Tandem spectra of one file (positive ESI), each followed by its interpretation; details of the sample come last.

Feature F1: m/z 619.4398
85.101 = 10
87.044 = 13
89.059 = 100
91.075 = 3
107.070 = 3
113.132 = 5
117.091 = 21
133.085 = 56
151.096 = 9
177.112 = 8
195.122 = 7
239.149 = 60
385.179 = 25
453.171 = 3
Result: Tentative composition C31H64NaO10+. Another ion of the same compound would help confirm this. Estimated probability 0.54. RT = 840 s

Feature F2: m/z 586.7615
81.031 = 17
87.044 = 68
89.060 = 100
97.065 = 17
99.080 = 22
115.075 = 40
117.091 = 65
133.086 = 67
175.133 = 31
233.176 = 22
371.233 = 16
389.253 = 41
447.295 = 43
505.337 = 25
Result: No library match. No confident formula. Low-mass fragments fit 117.091 C6H13O2+, 115.075 C6H11O2+, 99.080 C6H11O+, 89.060 C4H9O2+, 87.044 C4H7O2+. Possible markers: 89.060 (polyethylene glycol unit). RT = 837 s

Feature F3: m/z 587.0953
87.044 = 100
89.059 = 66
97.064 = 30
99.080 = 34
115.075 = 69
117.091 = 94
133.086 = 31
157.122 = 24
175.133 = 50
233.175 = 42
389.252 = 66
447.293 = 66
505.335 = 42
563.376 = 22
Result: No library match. No confident formula. Low-mass fragments fit 89.059 C4H9O2+, 87.044 C4H7O2+. Possible markers: 89.059 (polyethylene glycol unit). RT = 840 s

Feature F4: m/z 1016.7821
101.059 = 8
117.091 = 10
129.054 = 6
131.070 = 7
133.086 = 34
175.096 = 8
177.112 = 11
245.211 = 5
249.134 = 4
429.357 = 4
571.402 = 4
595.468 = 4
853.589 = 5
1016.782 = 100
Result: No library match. No confident formula. RT = 834 s

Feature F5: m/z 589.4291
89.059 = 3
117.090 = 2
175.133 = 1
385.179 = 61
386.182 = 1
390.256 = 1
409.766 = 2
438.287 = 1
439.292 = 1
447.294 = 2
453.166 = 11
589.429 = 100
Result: Composition C30H62NaO9+; not identified further. Another ion of the same compound would help confirm this. RT = 839 s

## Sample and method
Species: Escherichia coli
Instrument: Orbitrap ID-X
Study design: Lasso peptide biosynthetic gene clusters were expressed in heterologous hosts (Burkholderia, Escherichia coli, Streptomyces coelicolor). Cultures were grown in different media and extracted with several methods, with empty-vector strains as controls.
Method: Orbitrap ID-X LC-MS/MS
Extract: XAD resin
Data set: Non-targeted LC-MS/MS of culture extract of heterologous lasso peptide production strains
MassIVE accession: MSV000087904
